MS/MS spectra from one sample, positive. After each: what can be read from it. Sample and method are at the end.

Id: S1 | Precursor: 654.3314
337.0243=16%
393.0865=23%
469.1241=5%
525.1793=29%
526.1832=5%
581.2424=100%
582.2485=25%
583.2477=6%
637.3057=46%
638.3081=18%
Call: Ion formula probably C33H54NO8P2+. The call may need more than this one scan. RT = 487 s.
Possible structures for C33H50O8P2 [M+NH4]+ (probability): CC(C)(C)c1ccc(OP2(=O)OCC3(CO2)COP(=O)(Oc2ccc(C(C)(C)C)cc2C(C)(C)C)OC3)c(C(C)(C)C)c1 (0.34); other (0.66)
Peak assignments: 637.3057 = C33H51O8P2+ (NH3 lost); 581.2424 = C29H43O8P2+ (C4H11N lost); 525.1793 = C25H35O8P2+ (C8H19N lost); 393.0865 = C15H23O8P2+; 337.0243 = C18H10O5P+

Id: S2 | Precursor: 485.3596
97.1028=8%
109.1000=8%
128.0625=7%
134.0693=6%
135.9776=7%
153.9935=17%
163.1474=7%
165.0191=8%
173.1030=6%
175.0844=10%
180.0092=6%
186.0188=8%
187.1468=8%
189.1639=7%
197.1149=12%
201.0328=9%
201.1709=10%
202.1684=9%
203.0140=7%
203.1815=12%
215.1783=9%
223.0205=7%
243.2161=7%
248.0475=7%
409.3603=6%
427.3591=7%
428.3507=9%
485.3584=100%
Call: Ion formula probably C29H50NaO4+. Another ion of the same compound would help confirm this. RT = 489 s

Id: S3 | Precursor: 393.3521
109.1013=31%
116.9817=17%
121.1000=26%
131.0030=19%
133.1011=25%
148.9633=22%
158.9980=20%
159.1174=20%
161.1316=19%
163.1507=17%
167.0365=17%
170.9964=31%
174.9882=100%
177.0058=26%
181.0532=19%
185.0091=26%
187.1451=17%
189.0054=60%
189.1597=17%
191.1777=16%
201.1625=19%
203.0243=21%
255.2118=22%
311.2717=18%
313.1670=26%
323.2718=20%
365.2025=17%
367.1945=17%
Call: Ion formula probably C29H45+. This scan alone may not settle the call. Some main peaks are unassigned, so the spectrum may be mixed. RT = 493 s

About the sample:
Sample origin: Mus musculus
Mass spectrometer: impact
Health: healthy
Extract: methanol-water (1:1)
Material: caecum tissue
Method: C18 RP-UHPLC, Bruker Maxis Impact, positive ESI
Data set: SEED Grants - Intestinal FXR agonism protects against colon cancer via secondary metabolites communication
Tags: SEED Grants, Mouse, GNPS, Metabolomics
Repository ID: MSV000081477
